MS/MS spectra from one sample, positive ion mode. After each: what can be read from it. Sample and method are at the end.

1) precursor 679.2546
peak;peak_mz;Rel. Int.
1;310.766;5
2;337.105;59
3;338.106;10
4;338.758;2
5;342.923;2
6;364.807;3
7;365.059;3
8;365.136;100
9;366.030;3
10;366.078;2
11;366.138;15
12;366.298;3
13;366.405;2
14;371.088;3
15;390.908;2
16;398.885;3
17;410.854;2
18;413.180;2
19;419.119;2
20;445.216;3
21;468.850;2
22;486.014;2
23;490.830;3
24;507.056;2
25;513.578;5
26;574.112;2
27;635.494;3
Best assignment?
Tentative formulas, best first: C28H43N2O17+ 0.10. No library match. Retention time: 131 s.

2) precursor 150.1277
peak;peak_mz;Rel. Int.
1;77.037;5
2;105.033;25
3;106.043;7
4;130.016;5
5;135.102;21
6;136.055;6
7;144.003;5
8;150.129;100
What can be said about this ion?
Best ion formula, uncertain: C10H16N+. A better scan would help confirm this. Retention time: 139 s.

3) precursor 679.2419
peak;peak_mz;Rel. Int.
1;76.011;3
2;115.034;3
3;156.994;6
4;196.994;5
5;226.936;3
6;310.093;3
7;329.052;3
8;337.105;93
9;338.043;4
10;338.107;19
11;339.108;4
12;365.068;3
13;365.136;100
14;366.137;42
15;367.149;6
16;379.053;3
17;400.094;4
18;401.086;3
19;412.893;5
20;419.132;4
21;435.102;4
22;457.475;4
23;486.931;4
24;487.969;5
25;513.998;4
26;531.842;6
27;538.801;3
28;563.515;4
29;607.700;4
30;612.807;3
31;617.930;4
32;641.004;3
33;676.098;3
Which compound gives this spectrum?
Tentative formulas, best first: C23H44N4O17P+ 0.12. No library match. Retention time: 151 s.

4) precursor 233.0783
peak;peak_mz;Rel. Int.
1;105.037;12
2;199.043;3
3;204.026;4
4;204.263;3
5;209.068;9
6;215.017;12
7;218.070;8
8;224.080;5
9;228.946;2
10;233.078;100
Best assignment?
The ion is C11H14NaO4+. This ion alone may not settle the call. Retention time: 154 s.

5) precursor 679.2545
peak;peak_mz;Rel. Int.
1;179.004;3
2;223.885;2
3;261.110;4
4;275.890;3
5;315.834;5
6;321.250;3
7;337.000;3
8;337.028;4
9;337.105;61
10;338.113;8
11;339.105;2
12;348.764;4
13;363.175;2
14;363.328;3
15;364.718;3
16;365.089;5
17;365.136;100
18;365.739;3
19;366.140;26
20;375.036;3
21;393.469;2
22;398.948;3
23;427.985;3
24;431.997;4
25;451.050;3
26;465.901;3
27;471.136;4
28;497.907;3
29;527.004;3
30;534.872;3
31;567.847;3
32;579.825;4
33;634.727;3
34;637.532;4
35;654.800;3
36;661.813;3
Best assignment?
Formula: undetermined. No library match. Retention time: 159 s.

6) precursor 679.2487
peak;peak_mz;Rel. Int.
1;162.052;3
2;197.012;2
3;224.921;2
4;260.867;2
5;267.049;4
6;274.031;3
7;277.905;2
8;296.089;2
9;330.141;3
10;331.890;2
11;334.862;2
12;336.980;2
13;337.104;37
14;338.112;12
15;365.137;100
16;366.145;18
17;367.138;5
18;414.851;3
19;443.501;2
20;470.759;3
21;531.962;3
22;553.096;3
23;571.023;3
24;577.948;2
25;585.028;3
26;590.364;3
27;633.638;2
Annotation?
Best ion formula, uncertain: C35H35N8O5S+. A better scan would help confirm this. Retention time: 179 s.
Possible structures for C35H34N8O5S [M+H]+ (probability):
- [C-]#[N+]C(=Cc1cc2c(s1)-c1ccc(N(C)CCOC(=O)NCc3ccc(COc4nc(N)nc5nc[nH]c45)cc3)cc1C2(C)C)C(=O)OC: 0.13
- COC(=O)C(C#N)=Cc1cc2c(s1)-c1ccc(N(C)CCOC(=O)NCc3ccc(COc4nc(N)nc5nc[nH]c45)cc3)cc1C2(C)C: 0.07
- not listed: 0.80
Peak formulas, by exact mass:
- 338.112 C18H16N3O4+

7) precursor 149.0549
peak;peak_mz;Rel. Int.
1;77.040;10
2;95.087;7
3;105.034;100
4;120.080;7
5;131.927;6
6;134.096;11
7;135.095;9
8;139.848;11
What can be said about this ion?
Formula: undetermined. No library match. Retention time: 202 s.

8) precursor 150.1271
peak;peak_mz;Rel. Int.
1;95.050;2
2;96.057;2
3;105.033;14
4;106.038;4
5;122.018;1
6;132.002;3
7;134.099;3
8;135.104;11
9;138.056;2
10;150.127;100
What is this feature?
Best ion formula, uncertain: C10H16N+. A better scan would help confirm this. Retention time: 207 s.

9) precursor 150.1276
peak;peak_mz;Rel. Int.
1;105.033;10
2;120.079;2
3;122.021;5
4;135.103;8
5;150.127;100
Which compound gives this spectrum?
The ion is C10H16N+. Retention time: 211 s.

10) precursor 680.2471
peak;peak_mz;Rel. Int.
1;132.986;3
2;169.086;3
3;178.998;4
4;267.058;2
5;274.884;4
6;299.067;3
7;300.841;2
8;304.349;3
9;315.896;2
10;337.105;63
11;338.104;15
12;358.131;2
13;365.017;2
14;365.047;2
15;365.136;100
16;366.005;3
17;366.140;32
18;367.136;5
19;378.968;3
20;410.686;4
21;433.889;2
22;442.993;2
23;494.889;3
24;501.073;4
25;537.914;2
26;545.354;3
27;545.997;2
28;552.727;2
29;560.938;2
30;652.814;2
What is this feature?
C35H35N8O5S+; most likely C35H34N8O5S as [M+H]+. No structure assigned. What was isolated is the M+1 isotope of that ion. Retention time: 215 s.

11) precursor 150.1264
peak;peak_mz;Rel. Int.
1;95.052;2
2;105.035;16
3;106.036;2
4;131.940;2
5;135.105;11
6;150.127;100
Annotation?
Best ion formula, uncertain: C10H16N+. Retention time: 218 s.

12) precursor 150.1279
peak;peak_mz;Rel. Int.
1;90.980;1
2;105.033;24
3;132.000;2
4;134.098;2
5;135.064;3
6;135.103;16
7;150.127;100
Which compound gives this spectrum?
Best ion formula, uncertain: C10H16N+. Retention time: 226 s.

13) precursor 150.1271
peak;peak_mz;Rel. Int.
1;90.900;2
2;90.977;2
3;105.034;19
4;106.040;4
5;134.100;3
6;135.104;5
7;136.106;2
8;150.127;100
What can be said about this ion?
Best ion formula, uncertain: C10H16N+. Retention time: 231 s.

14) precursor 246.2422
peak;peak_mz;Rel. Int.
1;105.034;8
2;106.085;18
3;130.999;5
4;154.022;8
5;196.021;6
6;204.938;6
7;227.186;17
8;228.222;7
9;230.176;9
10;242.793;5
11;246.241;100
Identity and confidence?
The ion is C14H32NO2+. A better scan would help confirm this. Retention time: 235 s.

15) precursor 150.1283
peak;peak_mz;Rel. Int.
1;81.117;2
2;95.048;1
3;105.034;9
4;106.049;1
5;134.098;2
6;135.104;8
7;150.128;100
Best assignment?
Best ion formula, uncertain: C10H16N+. A better scan would help confirm this. Retention time: 259 s.

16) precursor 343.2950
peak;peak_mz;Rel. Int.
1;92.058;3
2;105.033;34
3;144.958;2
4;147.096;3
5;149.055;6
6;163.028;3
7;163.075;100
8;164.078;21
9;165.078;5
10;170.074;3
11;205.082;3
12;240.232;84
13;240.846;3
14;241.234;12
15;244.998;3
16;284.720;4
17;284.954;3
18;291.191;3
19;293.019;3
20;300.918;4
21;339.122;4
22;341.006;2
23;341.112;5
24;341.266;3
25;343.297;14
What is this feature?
Best ion formula, uncertain: C19H39N2O3+. A better scan would help confirm this. Retention time: 270 s.
Peak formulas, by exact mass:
- 105.033 C7H5O+
- 163.075 C10H11O2+
- 240.232 C15H30NO+
- 343.297 C19H39N2O3+ precursor

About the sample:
MS platform: maXis
Study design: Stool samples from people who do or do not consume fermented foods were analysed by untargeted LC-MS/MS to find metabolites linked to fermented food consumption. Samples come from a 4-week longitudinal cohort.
Sample: run type: blank
Data set: Danone fermentation study
Tags: fecal, fermentation, fermented foods
Accession: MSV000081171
